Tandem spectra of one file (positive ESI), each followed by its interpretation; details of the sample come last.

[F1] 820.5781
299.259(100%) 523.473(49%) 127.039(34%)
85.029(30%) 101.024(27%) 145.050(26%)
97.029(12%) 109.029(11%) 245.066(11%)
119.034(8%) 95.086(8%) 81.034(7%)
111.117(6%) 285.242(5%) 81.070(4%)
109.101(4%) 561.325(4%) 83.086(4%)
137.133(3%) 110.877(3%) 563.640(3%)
By mass alone: 127.039 C6H7O3+, 119.034 C4H7O4+, 111.117 C8H15+, 109.029 C6H5O2+, 101.024 C4H5O3+, 97.029 C5H5O2+, 95.086 C7H11+, 85.029 C4H5O2+, 81.034 C5H5O+. Retention 398 s.

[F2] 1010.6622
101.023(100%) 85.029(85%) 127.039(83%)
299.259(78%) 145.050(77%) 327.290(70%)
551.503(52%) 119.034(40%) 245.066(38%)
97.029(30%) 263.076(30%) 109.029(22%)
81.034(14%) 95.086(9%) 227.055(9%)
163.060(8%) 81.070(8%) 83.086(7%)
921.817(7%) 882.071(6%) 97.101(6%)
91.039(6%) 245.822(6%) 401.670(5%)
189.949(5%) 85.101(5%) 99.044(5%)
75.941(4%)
By mass alone: 127.039 C6H7O3+, 109.029 C6H5O2+, 101.023 C4H5O3+, 97.101 C7H13+, 97.029 C5H5O2+, 95.086 C7H11+, 91.039 C3H7O3+, 85.101 C6H13+, 85.029 C4H5O2+, 83.086 C6H11+, 81.070 C6H9+, 81.034 C5H5O+. Retention 400 s.

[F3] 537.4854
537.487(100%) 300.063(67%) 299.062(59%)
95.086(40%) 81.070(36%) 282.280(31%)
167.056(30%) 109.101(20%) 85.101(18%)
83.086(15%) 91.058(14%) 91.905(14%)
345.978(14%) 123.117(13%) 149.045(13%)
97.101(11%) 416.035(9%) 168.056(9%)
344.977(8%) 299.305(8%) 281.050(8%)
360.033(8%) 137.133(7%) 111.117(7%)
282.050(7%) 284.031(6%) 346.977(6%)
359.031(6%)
By mass alone: 168.056 C10H6N3+, 137.133 C10H17+, 123.117 C9H15+, 111.117 C8H15+, 109.101 C8H13+, 97.101 C7H13+, 95.086 C7H11+, 85.101 C6H13+, 83.086 C6H11+, 81.070 C6H9+. Retention 402 s.

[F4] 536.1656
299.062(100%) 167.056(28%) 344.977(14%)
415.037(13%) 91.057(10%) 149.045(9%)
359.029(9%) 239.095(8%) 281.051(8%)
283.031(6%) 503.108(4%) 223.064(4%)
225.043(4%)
Likely siloxane background ion. Retention 403 s.

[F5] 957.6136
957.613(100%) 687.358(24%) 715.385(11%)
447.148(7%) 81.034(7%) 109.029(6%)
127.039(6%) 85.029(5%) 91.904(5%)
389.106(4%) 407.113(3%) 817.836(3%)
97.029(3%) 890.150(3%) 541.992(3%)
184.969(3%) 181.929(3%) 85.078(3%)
By mass alone: 127.039 C6H7O3+, 109.029 C6H5O2+, 97.029 C5H5O2+, 85.029 C4H5O2+, 81.034 C5H5O+. Retention 416 s.

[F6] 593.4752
593.476(100%) [precursor] 295.225(11%) [C16H32NaO3+] 299.258(11%) [C18H35O3+]
285.243(5%) [C17H33O3+] 309.240(4%) [C17H34NaO3+] 95.086(2%) [C7H11+]
81.070(2%) [C6H9+] 97.101(1%) [C7H13+] 310.311(1%)
83.086(1%) [C6H11+] 85.101(1%) [C6H13+] 109.101(1%) [C8H13+]
321.241(1%) 123.117(1%) [C9H15+] 243.232(1%) [C15H31O2+]
111.117(1%) [C8H15+] 137.133(1%) [C10H17+] 307.225(1%) [C17H32NaO3+]
Best ion formula, uncertain: C34H66NaO6+. Retention 425 s.

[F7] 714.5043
120.966(100%) 164.008(81%) [C2H8NNaO4P+] 559.470(51%) [C34H64NaO4+]
537.488(48%) 657.448(45%) [C34H67NaO8P+] 714.509(36%) [precursor]
573.485(33%) [C35H66NaO4+] 551.501(24%) [C33H68NaO4+] 95.086(23%) [C7H11+]
671.462(20%) [C35H69NaO8P+] 81.070(17%) [C6H9+] 178.024(11%) [C3H10NNaO4P+]
109.101(11%) [C8H13+] 83.086(10%) [C6H11+] 97.102(9%) [C7H13+]
85.101(7%) [C6H13+] 91.907(7%) 123.117(7%) [C9H15+]
401.204(6%) 111.117(5%) [C8H15+] 137.132(5%) [C10H17+]
596.332(4%) 407.498(4%) 91.902(4%)
163.151(3%)
Composition C37H74NNaO8P+; not identified further. Likely class: Glycerophospholipids. Retention 428 s.

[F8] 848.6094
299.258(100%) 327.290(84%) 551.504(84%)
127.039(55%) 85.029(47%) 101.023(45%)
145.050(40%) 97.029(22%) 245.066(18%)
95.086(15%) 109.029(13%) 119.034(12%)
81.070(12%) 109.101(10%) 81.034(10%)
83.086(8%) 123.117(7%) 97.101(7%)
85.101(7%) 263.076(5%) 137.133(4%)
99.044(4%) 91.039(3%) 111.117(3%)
By mass alone: 127.039 C6H7O3+, 123.117 C9H15+, 109.101 C8H13+, 109.029 C6H5O2+, 101.023 C4H5O3+, 97.101 C7H13+, 97.029 C5H5O2+, 95.086 C7H11+, 85.101 C6H13+, 85.029 C4H5O2+, 83.086 C6H11+, 81.070 C6H9+, 81.034 C5H5O+. Retention 429 s.

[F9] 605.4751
605.475(100%) [precursor] 307.225(31%) [C17H32NaO3+] 299.259(29%) [C18H35O3+]
95.086(6%) [C7H11+] 81.070(5%) [C6H9+] 109.101(4%) [C8H13+]
85.101(3%) [C6H13+] 243.232(3%) [C15H31O2+] 83.086(2%) [C6H11+]
321.240(2%) [C18H34NaO3+] 97.101(2%) [C7H13+] 123.117(2%) [C9H15+]
91.906(1%) 529.630(1%) 91.901(1%)
Best ion formula, uncertain: C35H66NaO6+. Retention 432 s.

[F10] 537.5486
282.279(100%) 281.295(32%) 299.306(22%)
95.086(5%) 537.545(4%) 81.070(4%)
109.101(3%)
Formula candidates: C33H69N4O+, score 0.16. By mass alone: 95.086 C7H11+. Retention 432 s.

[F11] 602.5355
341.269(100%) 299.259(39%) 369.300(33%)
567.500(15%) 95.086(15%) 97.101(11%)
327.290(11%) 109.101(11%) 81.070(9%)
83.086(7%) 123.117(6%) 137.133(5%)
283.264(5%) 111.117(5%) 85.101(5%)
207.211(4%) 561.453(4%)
Likely formula C35H68O6 ([M+NH4]+, ion C35H72NO6+). Some main peaks are unassigned, so the spectrum may be mixed. Retention 438 s.

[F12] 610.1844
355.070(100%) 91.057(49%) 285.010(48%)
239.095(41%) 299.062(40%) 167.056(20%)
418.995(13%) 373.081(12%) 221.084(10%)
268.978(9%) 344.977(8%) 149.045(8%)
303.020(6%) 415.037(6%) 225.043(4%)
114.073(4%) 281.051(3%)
Likely siloxane background ion. Retention 439 s.

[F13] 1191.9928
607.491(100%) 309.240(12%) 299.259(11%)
Composition C70H136NaO12+; not identified further. Another ion of the same compound would help confirm this. Some main peaks are unassigned, so the spectrum may be mixed. Retention 443 s.

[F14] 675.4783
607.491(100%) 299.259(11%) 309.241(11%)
Formula candidates: C38H68NaO8+, score 0.09. Retention 444 s.

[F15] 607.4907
607.491(100%) [precursor] 309.240(18%) [C17H34NaO3+] 299.258(17%) [C18H35O3+]
95.086(2%) [C7H11+] 81.070(2%) [C6H9+] 321.241(1%) [C18H34NaO3+]
109.101(1%) [C8H13+] 97.101(1%) [C7H13+] 243.232(1%) [C15H31O2+]
85.101(1%) [C6H13+] 83.086(1%) [C6H11+] 111.117(1%) [C8H15+]
123.117(1%) [C9H15+] 137.132(1%) [C10H17+]
Likely formula C35H68O6 ([M+Na]+, ion C35H68NaO6+). Retention 445 s.

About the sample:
Species: Bacillus subtilis
Acquired on: Q Exactive
Dataset: Bacillus-Fungus interaction IV
Keywords: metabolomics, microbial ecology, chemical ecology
